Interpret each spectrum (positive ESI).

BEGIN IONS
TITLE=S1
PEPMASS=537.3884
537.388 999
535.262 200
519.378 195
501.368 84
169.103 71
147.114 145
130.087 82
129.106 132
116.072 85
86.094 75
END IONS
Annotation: Ion formula probably C30H53N2O6+. RT = 3.6 min

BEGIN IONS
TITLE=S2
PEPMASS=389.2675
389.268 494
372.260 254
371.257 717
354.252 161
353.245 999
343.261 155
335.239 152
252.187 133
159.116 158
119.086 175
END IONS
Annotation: Composition C24H37O4+; not identified further. This scan alone may not settle the call. RT = 3.6 min

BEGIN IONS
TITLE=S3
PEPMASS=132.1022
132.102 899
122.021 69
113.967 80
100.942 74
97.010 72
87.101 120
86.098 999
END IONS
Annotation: Ion formula probably C6H14NO2+. This scan alone may not settle the call. RT = 3.9 min

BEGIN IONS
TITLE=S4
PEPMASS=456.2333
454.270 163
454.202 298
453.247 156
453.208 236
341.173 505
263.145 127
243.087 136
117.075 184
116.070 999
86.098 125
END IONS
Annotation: Small ions: 116.070 C5H10NO2+. RT = 3.6 min

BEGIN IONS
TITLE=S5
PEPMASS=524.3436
524.342 999 C26H46N5O6+ precursor
522.379 734
409.276 340
312.189 382 C10H26N5O6+
197.129 311 C10H17N2O2+
185.163 199
180.101 165 C10H14NO2+
169.134 461 C9H17N2O+
144.102 479 C7H14NO2+
116.072 157
END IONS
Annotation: Ion formula probably C26H46N5O6+. Estimated probability 0.60. RT = 3.8 min.
Possible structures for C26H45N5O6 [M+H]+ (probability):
CC(C)CC(NC(=O)C(N)C(C)C)C(=O)N1CCCC1C(=O)NC(C(=O)N1CCCC1C(=O)O)C(C)C: 0.21
CCC(C)C(N)C(=O)NC(C(=O)N1CCCC1C(=O)NC(C(=O)N1CCCC1C(=O)O)C(C)C)C(C)C (in silico): 0.03
other: 0.76

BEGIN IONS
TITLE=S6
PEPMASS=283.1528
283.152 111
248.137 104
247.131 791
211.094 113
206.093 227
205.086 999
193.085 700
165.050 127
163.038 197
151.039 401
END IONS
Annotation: Ion formula probably C15H23O5+. This scan alone may not settle the call. RT = 4.0 min

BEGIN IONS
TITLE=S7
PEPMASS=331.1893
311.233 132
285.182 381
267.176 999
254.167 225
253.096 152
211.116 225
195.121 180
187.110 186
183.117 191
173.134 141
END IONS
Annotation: Composition C20H27O4+; not identified further. RT = 4.0 min

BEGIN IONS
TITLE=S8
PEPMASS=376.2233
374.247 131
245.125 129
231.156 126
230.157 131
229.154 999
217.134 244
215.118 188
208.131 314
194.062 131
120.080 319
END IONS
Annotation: Ion formula probably C20H30N3O4+. RT = 3.5 min

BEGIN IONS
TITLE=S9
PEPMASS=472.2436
472.244 532 C25H34N3O6+ precursor
451.169 92
347.160 377 C18H23N2O5+
304.172 81
303.170 269 C17H23N2O3+
295.229 96
229.156 143
180.102 999 C10H14NO2+
168.066 170 C8H10NO3+
120.081 133 C8H10N+
END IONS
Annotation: Ion formula probably C25H34N3O6+. Estimated probability 0.59. RT = 4.0 min

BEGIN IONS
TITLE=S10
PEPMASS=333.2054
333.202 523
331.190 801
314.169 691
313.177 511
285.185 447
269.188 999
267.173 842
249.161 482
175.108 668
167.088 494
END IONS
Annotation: Ion formula probably C20H29O4+. Much of the strong signal is not assigned to this ion. RT = 4.2 min

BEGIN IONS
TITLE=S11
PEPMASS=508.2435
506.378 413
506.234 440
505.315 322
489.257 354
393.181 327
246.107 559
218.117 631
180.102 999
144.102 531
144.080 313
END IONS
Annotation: Ion formula probably C28H34N3O6+. RT = 4.1 min

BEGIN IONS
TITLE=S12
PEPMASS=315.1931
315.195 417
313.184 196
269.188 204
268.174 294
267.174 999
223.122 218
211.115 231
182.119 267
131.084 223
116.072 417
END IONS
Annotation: Neutral losses: CH2O2 to 269.188. RT = 4.2 min

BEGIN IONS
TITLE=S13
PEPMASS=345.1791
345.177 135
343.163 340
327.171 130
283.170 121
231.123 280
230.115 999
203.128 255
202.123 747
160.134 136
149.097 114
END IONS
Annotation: Composition C19H25N2O4+; not identified further. This scan alone may not settle the call. RT = 3.8 min

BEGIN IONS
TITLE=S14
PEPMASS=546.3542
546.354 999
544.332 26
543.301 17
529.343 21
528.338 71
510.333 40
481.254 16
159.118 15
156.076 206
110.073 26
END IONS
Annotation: Ion C30H48N3O6+, likely [M+H]+ of C30H47N3O6; structure open. RT = 3.7 min

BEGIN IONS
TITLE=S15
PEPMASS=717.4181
717.420 999 C36H57N6O9+ precursor
489.267 159 C20H37N6O8+
368.172 147
367.163 396
360.228 109 C20H30N3O3+
230.155 96
229.153 494
213.161 174 C11H21N2O2+
185.165 268 C10H21N2O+
120.081 115 C8H10N+
END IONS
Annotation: Ion C36H57N6O9+, likely [M+H]+ of C36H56N6O9; structure open. This scan alone may not settle the call. Estimated probability 0.88. RT = 3.8 min

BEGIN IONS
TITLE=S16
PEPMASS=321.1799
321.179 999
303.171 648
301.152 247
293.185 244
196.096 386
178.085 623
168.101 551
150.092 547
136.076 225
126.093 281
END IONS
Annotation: Ion formula probably C17H25N2O4+. This scan alone may not settle the call. RT = 3.7 min

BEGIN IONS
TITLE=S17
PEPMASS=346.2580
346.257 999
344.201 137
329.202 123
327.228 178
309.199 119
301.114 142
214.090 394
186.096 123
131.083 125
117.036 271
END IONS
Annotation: Unassigned. RT = 4.0 min

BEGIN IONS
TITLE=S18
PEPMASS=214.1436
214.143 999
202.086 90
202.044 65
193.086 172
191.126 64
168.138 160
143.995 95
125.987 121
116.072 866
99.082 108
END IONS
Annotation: Ion C11H20NO3+, likely [M+H]+ of C11H19NO3; structure open. RT = 3.6 min

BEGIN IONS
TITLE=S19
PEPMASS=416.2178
416.220 210 C22H30N3O5+ precursor
302.151 157
301.155 543 C17H21N2O3+
273.162 109
157.074 77
155.089 107
154.086 999 C8H12NO2+
126.126 111
126.092 434 C7H12NO+
116.072 135
END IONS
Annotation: Ion formula probably C22H30N3O5+. Estimated probability 0.64. RT = 3.7 min

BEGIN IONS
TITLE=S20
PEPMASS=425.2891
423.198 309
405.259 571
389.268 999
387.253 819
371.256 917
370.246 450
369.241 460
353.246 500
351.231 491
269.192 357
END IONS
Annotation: Neutral losses: 2 H2O to 389.268. RT = 3.8 min

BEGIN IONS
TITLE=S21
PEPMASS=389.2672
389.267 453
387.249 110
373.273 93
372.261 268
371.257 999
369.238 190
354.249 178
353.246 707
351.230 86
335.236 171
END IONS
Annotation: Composition C24H37O4+; not identified further. This scan alone may not settle the call. RT = 4.2 min

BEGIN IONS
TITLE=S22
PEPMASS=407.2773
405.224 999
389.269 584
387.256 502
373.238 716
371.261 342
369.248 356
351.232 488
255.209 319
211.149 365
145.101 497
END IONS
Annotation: Composition C24H39O5+; not identified further. This scan alone may not settle the call. RT = 3.6 min

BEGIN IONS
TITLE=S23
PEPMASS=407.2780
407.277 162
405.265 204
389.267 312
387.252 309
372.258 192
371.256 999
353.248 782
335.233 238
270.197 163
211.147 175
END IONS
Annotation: Composition C24H39O5+; not identified further. RT = 4.2 min

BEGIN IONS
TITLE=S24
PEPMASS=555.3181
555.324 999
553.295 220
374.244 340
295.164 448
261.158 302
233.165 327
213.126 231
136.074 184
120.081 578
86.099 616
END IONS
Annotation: Small ions: 120.081 C8H10N+. RT = 3.7 min

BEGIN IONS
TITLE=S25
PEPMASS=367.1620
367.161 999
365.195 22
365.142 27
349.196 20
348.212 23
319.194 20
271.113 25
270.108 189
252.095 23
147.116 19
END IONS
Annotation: Ion formula probably C19H24N2NaO4+. RT = 3.8 min

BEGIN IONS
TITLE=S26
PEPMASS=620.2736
620.273 858 C29H42N5O8S+ precursor
360.190 250
263.135 195 C9H19N4O5+
261.091 170
245.127 510 C12H15N5O+•
233.097 343
217.133 999
205.095 198
185.093 320 C8H13N2O3+
167.082 255 C8H11N2O2+
END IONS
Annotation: Ion C29H42N5O8S+, likely [M+H]+ of C29H41N5O8S; structure open. Likely class: Polypeptides. This scan alone may not settle the call. Estimated probability 0.92. RT = 3.7 min.
Possible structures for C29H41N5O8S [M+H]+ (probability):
CSCCC(NC(=O)C(N)CCC(=O)O)C(=O)N1CCCC1C(=O)NC(Cc1ccccc1)C(=O)N1CCCC1C(=O)O (in silico): 0.21
other: 0.79

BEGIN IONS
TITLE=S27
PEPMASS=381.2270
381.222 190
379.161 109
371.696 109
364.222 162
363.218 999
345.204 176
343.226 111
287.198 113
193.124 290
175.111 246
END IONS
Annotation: Ion formula probably C21H33O6+. RT = 3.7 min

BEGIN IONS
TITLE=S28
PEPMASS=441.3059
441.303 286 C22H41N4O5+ precursor
439.233 39
439.176 51
227.176 56 C12H23N2O2+
216.144 103
215.139 999 C10H19N2O3+
199.180 101 C11H23N2O+
183.151 34
169.132 49
86.098 143
END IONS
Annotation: Ion C22H41N4O5+, likely [M+H]+ of C22H40N4O5; structure open. This scan alone may not settle the call. Estimated probability 0.89. RT = 3.9 min.
Possible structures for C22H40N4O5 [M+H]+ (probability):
CCC(C)C(NC(=O)C(N)CC(C)C)C(=O)N1CCCC1C(=O)NC(C(=O)O)C(C)C (in silico): 0.04
CC(C)CC(N)C(=O)NC(CC(C)C)C(=O)N1CCCC1C(=O)NC(C(=O)O)C(C)C (in silico): 0.04
CCC(C)C(N)C(=O)NC(C(=O)N1CCCC1C(=O)NC(C(=O)O)C(C)C)C(C)CC (in silico): 0.03
other: 0.89

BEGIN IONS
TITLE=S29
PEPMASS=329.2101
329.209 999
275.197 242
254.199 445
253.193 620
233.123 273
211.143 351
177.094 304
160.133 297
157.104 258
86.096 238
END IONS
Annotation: Small ions: 86.096 C5H12N+. RT = 3.6 min

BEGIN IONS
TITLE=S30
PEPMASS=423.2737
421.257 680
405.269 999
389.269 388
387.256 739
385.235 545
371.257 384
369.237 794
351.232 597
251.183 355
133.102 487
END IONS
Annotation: Ion formula probably C24H39O6+. RT = 3.8 min

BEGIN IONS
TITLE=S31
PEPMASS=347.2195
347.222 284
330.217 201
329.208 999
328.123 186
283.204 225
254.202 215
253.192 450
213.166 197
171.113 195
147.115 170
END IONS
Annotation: Neutral losses: CH2O2 + H2O to 283.204. RT = 3.6 min

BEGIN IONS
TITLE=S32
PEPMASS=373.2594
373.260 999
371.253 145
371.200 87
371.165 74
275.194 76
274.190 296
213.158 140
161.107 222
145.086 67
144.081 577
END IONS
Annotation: Composition C21H33N4O2+; not identified further. This scan alone may not settle the call. RT = 3.6 min

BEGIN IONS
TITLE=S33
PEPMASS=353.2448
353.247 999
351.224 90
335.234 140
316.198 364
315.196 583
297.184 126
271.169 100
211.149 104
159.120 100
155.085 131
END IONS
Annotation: Neutral losses: H2O to 335.234, C4H8 to 297.184. RT = 3.7 min

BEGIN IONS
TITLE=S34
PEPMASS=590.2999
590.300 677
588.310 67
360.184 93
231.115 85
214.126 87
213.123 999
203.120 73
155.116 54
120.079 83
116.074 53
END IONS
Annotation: Ion C29H44N5O6S+, likely [M+H]+ of C29H43N5O6S; structure open. Likely class: Polypeptides. This scan alone may not settle the call. Estimated probability 0.92. RT = 3.5 min.
Possible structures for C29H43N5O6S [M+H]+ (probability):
CSCCC(NC(=O)C(N)C(C)C)C(=O)NC(Cc1ccccc1)C(=O)N1CCCC1C(=O)N1CCCC1C(=O)O (in silico): 0.18
other: 0.82

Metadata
Sample origin: Mus musculus
Acquired on: maXis
Health: NASH driven HCC, TGFbrko
Antibiotics: none
Strain: FVB
Time: 5 months
Extract: ethanol-water (9:1)
Method: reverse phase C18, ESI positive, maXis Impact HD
Treatment: high-fat diet
Material: feces
Dataset: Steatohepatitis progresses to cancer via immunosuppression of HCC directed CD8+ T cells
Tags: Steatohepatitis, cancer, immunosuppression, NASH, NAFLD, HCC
